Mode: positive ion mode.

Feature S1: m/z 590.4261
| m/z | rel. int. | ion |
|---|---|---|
| 71.085 | 202 | C5H11+ |
| 85.101 | 167 | C6H13+ |
| 87.044 | 103 | C4H7O2+ |
| 89.059 | 805 |  |
| 107.070 | 92 | C4H11O3+ |
| 121.064 | 214 | C8H9O+ |
| 131.069 | 67 | C6H11O3+ |
| 133.085 | 999 |  |
| 147.080 | 138 | C10H11O+ |
| 149.095 | 41 | C10H13O+ |
| 163.111 | 67 | C11H15O+ |
| 165.090 | 331 | C10H13O2+ |
| 177.112 | 194 |  |
| 209.116 | 127 | C12H17O3+ |
| 247.205 | 593 | C17H27O+ |
| 273.219 | 44 |  |
| 291.231 | 897 | C19H31O2+ |
| 335.255 | 45 |  |
-> [M+NH4]+ of C31H56O9; a weak lead is CCCCCCCCCc1ccc(OCCOCCOCCOCCOCCOCCOCCOCCO)cc1 or something close to it. Observed at 9.9 min.
Possible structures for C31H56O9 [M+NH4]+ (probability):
0.30 CCCCCCCCCc1ccc(OCCOCCOCCOCCOCCOCCOCCOCCO)cc1
0.20 CCCCCCC(C)(C)c1ccc(OCCOCCOCCOCCOCCOCCOCCOCCO)cc1
0.50 something else

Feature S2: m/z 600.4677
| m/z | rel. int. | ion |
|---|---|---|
| 57.070 | 41 | C4H9+ |
| 59.049 | 43 | C3H7O+ |
| 71.085 | 132 | C5H11+ |
| 78.025 | 41 |  |
| 85.101 | 59 | C6H13+ |
| 87.044 | 65 | C4H7O2+ |
| 89.059 | 999 | C4H9O2+ |
| 117.090 | 62 | C6H13O2+ |
| 133.085 | 997 | C6H13O3+ |
| 173.202 | 52 |  |
| 177.112 | 277 | C8H17O4+ |
| 239.147 | 49 |  |
| 320.145 | 47 |  |
| 409.079 | 40 |  |
| 415.251 | 88 | C18H39O10+ (C12H27N lost) |
| 558.827 | 40 |  |
-> [M+NH4]+ of C30H62O10; probably Polidocanol, CCCCCCCCCCCCOCCOCCOCCOCCOCCOCCOCCOCCOCCO or a near isomer. Observed at 10.0 min.
Possible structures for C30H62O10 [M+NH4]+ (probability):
0.83 Polidocanol, CCCCCCCCCCCCOCCOCCOCCOCCOCCOCCOCCOCCOCCO
0.17 something else

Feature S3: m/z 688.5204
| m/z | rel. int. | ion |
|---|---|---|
| 57.070 | 96 | C4H9+ |
| 71.085 | 146 | C5H11+ |
| 73.064 | 48 | C4H9O+ |
| 85.101 | 163 | C6H13+ |
| 87.043 | 54 | C4H7O2+ |
| 89.059 | 999 | C4H9O2+ |
| 107.069 | 85 | C4H11O3+ |
| 117.090 | 95 | C6H13O2+ |
| 133.085 | 763 | C6H13O3+ |
| 177.112 | 191 | C8H17O4+ |
-> [M+NH4]+ of C34H70O12; a weak lead is CCCCCCCCCCCCOCCOCCOCCOCCOCCOCCOCCOCCOCCOCCOCCO or something close to it. Observed at 10.1 min.
Possible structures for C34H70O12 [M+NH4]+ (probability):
0.57 CCCCCCCCCCCCOCCOCCOCCOCCOCCOCCOCCOCCOCCOCCOCCO
0.43 something else

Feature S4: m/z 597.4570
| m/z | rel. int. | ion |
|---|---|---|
| 57.070 | 102 | C4H9+ |
| 59.049 | 236 | C3H7O+ |
| 71.085 | 259 | C5H11+ |
| 81.070 | 97 | C6H9+ |
| 85.100 | 256 | C6H13+ |
| 89.059 | 999 | C4H9O2+ |
| 117.090 | 200 | C6H13O2+ |
| 133.085 | 945 | C6H13O3+ |
| 134.919 | 108 |  |
| 177.111 | 183 | C8H17O4+ |
| 225.128 | 103 |  |
| 233.831 | 107 |  |
| 298.984 | 111 |  |
| 321.962 | 111 |  |
| 326.302 | 128 |  |
| 385.946 | 99 |  |
| 390.272 | 105 |  |
| 417.228 | 245 |  |
| 457.172 | 97 |  |
| 541.725 | 106 |  |
| 543.469 | 121 |  |
| 579.384 | 220 |  |
-> C31H65O10+; most likely C31H64O10 as [M+H]+. No structure assigned. Likely class: Organooxygen compounds. Observed at 10.1 min.
Possible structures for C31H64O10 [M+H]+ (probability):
0.38 CCCCCCCCCCCCCOCCOCCOCCOCCOCCOCCOCCOCCOCCO
0.62 something else

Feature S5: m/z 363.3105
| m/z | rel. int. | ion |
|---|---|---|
| 57.070 | 94 | C4H9+ |
| 71.085 | 184 | C5H11+ |
| 85.101 | 174 | C6H13+ |
| 89.059 | 999 |  |
| 90.062 | 49 |  |
| 107.070 | 114 | C4H11O3+ |
| 133.085 | 532 |  |
| 134.089 | 42 |  |
| 151.096 | 108 | C6H15O4+ |
| 177.112 | 74 |  |
| 195.122 | 198 | C8H19O5+ (C12H24 lost) |
-> [M+H]+ of C20H42O5; a weak lead is 3,6,9,12-Tetraoxatetracosan-1-ol, CCCCCCCCCCCCOCCOCCOCCOCCO or something close to it. Likely class: Organooxygen compounds. Observed at 10.2 min.
Possible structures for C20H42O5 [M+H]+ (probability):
0.66 3,6,9,12-Tetraoxatetracosan-1-ol, CCCCCCCCCCCCOCCOCCOCCOCCO
0.34 something else

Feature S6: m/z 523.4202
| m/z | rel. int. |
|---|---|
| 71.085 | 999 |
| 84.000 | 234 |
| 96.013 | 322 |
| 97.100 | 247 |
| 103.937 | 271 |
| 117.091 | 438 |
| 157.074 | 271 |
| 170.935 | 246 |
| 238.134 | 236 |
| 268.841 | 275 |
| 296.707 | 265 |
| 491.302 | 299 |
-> Ion formula probably C28H59O8+. A better scan would help confirm this. Observed at 10.5 min.

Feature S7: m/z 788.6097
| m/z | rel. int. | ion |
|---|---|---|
| 57.070 | 115 | C4H9+ |
| 59.049 | 999 | C3H7O+ |
| 115.111 | 384 | C7H15O+ |
| 117.090 | 328 | C6H13O2+ |
| 173.153 | 535 | C10H21O2+ |
| 175.132 | 63 | C9H19O3+ |
| 452.062 | 41 |  |
| 490.366 | 40 |  |
-> C40H86NO13+; most likely C40H82O13 as [M+NH4]+. No structure assigned. Likely class: Organooxygen compounds. Observed at 10.6 min.
Possible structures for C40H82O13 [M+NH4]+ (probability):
0.40 CCCCOCC(C)OCC(C)OCC(C)OCC(C)OCC(C)OCC(C)OCC(C)OCC(C)OCC(C)OCC(C)OCC(C)OCC(C)O
0.26 CCCCOC(C)COC(C)COC(C)COC(C)COC(C)COC(C)COC(C)COC(C)COC(C)COC(C)COC(C)COC(C)CO
0.34 something else

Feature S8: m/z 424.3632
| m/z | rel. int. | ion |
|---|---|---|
| 57.070 | 102 | C4H9+ |
| 71.085 | 192 | C5H11+ |
| 85.101 | 176 | C6H13+ |
| 89.059 | 999 |  |
| 97.101 | 49 | C7H13+ |
| 107.070 | 101 | C4H11O3+ |
| 130.086 | 69 |  |
| 133.085 | 822 |  |
| 135.117 | 54 |  |
| 151.096 | 90 | C6H15O4+ |
| 177.111 | 182 |  |
| 239.148 | 208 | C10H23O6+ (C12H27N lost) |
| 406.270 | 52 |  |
-> [M+NH4]+ of C22H46O6; probably Laureth-5, CCCCCCCCCCCCOCCOCCOCCOCCOCCO or a near isomer. Observed at 10.8 min.
Possible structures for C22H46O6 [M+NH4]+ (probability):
0.47 Laureth-5, CCCCCCCCCCCCOCCOCCOCCOCCOCCO
0.17 CCCCCCCCCCC(C)OCCOCCOCCOCCOCCO
0.09 CCCCCCCCCC(CC)OCCOCCOCCOCCOCCO
0.04 CCCCCCCC(CCCC)OCCOCCOCCOCCOCCO
0.23 something else

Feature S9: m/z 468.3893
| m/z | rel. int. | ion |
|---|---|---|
| 57.070 | 81 | C4H9+ |
| 71.085 | 140 | C5H11+ |
| 85.101 | 174 | C6H13+ |
| 89.059 | 999 |  |
| 97.101 | 44 | C7H13+ |
| 107.069 | 74 | C4H11O3+ |
| 111.116 | 49 | C8H15+ |
| 130.086 | 57 |  |
| 133.085 | 856 |  |
| 151.096 | 50 | C6H15O4+ |
| 177.111 | 225 |  |
| 195.123 | 54 | C8H19O5+ |
| 239.148 | 42 | C10H23O6+ |
| 257.248 | 42 |  |
| 283.174 | 124 | C12H27O7+ (C12H27N lost) |
-> [M+NH4]+ of C24H50O7; a weak lead is Hexaethylene glycol monododecyl ether, CCCCCCCCCCCCOCCOCCOCCOCCOCCOCCO or something close to it. Observed at 10.9 min.
Possible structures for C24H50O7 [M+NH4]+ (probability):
0.55 Hexaethylene glycol monododecyl ether, CCCCCCCCCCCCOCCOCCOCCOCCOCCOCCO
0.45 something else

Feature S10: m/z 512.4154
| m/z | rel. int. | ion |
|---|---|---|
| 57.069 | 96 | C4H9+ |
| 71.085 | 173 | C5H11+ |
| 73.064 | 45 | C4H9O+ |
| 85.101 | 160 | C6H13+ |
| 89.059 | 999 | C4H9O2+ |
| 107.070 | 76 | C4H11O3+ |
| 117.090 | 57 | C6H13O2+ |
| 133.085 | 847 | C6H13O3+ |
| 134.089 | 52 |  |
| 177.112 | 221 | C8H17O4+ |
| 257.247 | 42 | C16H33O2+ |
| 327.200 | 46 | C14H31O8+ (C12H27N lost) |
-> [M+NH4]+ of C26H54O8; a weak lead is Dodecylheptaglycol, CCCCCCCCCCCCOCCOCCOCCOCCOCCOCCOCCO or something close to it. Observed at 11.0 min.
Possible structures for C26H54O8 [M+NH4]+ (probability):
0.69 Dodecylheptaglycol, CCCCCCCCCCCCOCCOCCOCCOCCOCCOCCOCCO
0.31 something else

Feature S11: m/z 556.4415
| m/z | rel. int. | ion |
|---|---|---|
| 57.069 | 83 | C4H9+ |
| 71.085 | 185 | C5H11+ |
| 73.064 | 49 | C4H9O+ |
| 85.101 | 179 | C6H13+ |
| 87.044 | 53 | C4H7O2+ |
| 89.059 | 999 | C4H9O2+ |
| 107.070 | 89 | C4H11O3+ |
| 117.090 | 75 | C6H13O2+ |
| 130.086 | 42 |  |
| 133.085 | 814 | C6H13O3+ |
| 177.111 | 225 | C8H17O4+ |
-> [M+NH4]+ of C28H58O9; a weak lead is Octaethylene glycol monododecyl ether, CCCCCCCCCCCCOCCOCCOCCOCCOCCOCCOCCOCCO or something close to it. Observed at 11.0 min.
Possible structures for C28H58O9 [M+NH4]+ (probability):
0.57 Octaethylene glycol monododecyl ether, CCCCCCCCCCCCOCCOCCOCCOCCOCCOCCOCCOCCO
0.43 something else

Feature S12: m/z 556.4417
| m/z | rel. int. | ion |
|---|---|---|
| 57.069 | 97 | C4H9+ |
| 71.085 | 152 | C5H11+ |
| 73.064 | 45 | C4H9O+ |
| 85.100 | 183 | C6H13+ |
| 87.043 | 46 | C4H7O2+ |
| 89.059 | 999 | C4H9O2+ |
| 99.116 | 43 | C7H15+ |
| 107.070 | 79 | C4H11O3+ |
| 117.090 | 70 | C6H13O2+ |
| 130.086 | 46 |  |
| 133.085 | 874 | C6H13O3+ |
| 169.194 | 43 | C12H25+ |
| 177.111 | 217 | C8H17O4+ |
| 257.245 | 54 | C16H33O2+ |
-> [M+NH4]+ of C28H58O9; a weak lead is Octaethylene glycol monododecyl ether, CCCCCCCCCCCCOCCOCCOCCOCCOCCOCCOCCOCCO or something close to it. Observed at 11.1 min.
Possible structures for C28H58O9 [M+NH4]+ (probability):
0.56 Octaethylene glycol monododecyl ether, CCCCCCCCCCCCOCCOCCOCCOCCOCCOCCOCCOCCO
0.44 something else

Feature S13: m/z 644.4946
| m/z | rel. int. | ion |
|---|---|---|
| 57.069 | 100 | C4H9+ |
| 71.085 | 186 | C5H11+ |
| 73.064 | 62 | C4H9O+ |
| 85.101 | 158 | C6H13+ |
| 87.044 | 57 | C4H7O2+ |
| 89.059 | 999 | C4H9O2+ |
| 107.070 | 84 | C4H11O3+ |
| 117.090 | 77 | C6H13O2+ |
| 133.085 | 885 | C6H13O3+ |
| 177.111 | 227 | C8H17O4+ |
| 257.248 | 43 |  |
-> [M+NH4]+ of C32H66O11; a weak lead is CCCCCCCCCCCCOCCOCCOCCOCCOCCOCCOCCOCCOCCOCCO or something close to it. Observed at 11.1 min.
Possible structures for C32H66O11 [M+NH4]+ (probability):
0.53 CCCCCCCCCCCCOCCOCCOCCOCCOCCOCCOCCOCCOCCOCCO
0.47 something else

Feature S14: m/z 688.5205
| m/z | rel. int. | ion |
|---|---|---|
| 57.070 | 75 | C4H9+ |
| 71.085 | 165 | C5H11+ |
| 73.065 | 73 | C4H9O+ |
| 85.101 | 174 | C6H13+ |
| 87.044 | 71 | C4H7O2+ |
| 89.059 | 999 | C4H9O2+ |
| 97.101 | 48 | C7H13+ |
| 107.069 | 110 | C4H11O3+ |
| 117.091 | 84 | C6H13O2+ |
| 130.086 | 44 |  |
| 131.071 | 42 | C6H11O3+ |
| 133.085 | 691 | C6H13O3+ |
| 177.112 | 235 | C8H17O4+ |
-> [M+NH4]+ of C34H70O12; a weak lead is CCCCCCCCCCCCOCCOCCOCCOCCOCCOCCOCCOCCOCCOCCOCCO or something close to it. Observed at 11.1 min.
Possible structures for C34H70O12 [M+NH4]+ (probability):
0.56 CCCCCCCCCCCCOCCOCCOCCOCCOCCOCCOCCOCCOCCOCCOCCO
0.44 something else

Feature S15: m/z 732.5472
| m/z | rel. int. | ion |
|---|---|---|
| 57.070 | 53 | C4H9+ |
| 71.085 | 203 | C5H11+ |
| 73.064 | 102 | C4H9O+ |
| 85.100 | 156 | C6H13+ |
| 87.043 | 109 | C4H7O2+ |
| 89.059 | 999 | C4H9O2+ |
| 99.116 | 62 | C7H15+ |
| 107.069 | 77 | C4H11O3+ |
| 117.090 | 95 | C6H13O2+ |
| 133.085 | 763 | C6H13O3+ |
| 177.111 | 186 | C8H17O4+ |
-> [M+NH4]+ of C36H74O13; a weak lead is CCCCCCCCCCCCOCCOCCOCCOCCOCCOCCOCCOCCOCCOCCOCCOCCO or something close to it. Observed at 11.2 min.
Possible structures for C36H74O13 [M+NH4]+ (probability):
0.38 CCCCCCCCCCCCOCCOCCOCCOCCOCCOCCOCCOCCOCCOCCOCCOCCO
0.62 something else

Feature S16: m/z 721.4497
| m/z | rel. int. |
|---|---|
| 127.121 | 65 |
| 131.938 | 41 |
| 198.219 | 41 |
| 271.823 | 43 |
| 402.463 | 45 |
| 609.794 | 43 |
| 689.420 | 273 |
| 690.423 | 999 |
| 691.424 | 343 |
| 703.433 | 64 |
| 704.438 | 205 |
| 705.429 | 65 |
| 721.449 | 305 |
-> The ion is C38H66NaO11+. A better scan would help confirm this. Much of the strong signal is not assigned to this ion. Observed at 11.2 min.

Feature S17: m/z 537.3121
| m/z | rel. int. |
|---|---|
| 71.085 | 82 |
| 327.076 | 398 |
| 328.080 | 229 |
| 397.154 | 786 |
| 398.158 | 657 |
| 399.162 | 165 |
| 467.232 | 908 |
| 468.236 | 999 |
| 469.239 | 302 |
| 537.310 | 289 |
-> Ion formula probably C33H46O4P+. Observed at 11.7 min.

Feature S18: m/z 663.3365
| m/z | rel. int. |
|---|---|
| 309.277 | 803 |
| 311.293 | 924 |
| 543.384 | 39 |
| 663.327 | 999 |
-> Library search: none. Candidate ion formulas, none certain: C35H51O12+, score 0.24. Observed at 11.9 min.

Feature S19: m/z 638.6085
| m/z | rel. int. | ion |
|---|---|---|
| 115.086 | 61 |  |
| 283.262 | 999 | C18H35O2+ |
| 284.265 | 430 |  |
| 311.293 | 961 | C20H39O2+ |
| 312.297 | 467 |  |
| 380.313 | 43 |  |
| 397.340 | 49 |  |
-> Ion formula probably C40H80NO4+. Observed at 12.0 min.

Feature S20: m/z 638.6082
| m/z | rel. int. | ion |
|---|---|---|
| 283.262 | 999 | C18H35O2+ |
| 311.293 | 973 | C20H39O2+ |
-> Ion formula probably C40H80NO4+. Observed at 12.4 min.

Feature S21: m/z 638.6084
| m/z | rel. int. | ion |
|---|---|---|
| 283.262 | 999 | C18H35O2+ |
| 284.265 | 42 |  |
| 311.293 | 990 | C20H39O2+ |
-> Ion formula probably C40H80NO4+. Observed at 12.4 min.

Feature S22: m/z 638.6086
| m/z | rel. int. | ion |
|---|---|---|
| 115.086 | 65 |  |
| 283.262 | 999 | C18H35O2+ |
| 284.265 | 305 |  |
| 311.293 | 919 | C20H39O2+ |
| 312.297 | 348 |  |
| 380.314 | 43 |  |
| 397.340 | 44 |  |
-> Ion formula probably C40H80NO4+. Observed at 12.6 min.

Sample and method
Source given for the study: environmental samples
Acquired on: LTQ Orbitrap Elite
Study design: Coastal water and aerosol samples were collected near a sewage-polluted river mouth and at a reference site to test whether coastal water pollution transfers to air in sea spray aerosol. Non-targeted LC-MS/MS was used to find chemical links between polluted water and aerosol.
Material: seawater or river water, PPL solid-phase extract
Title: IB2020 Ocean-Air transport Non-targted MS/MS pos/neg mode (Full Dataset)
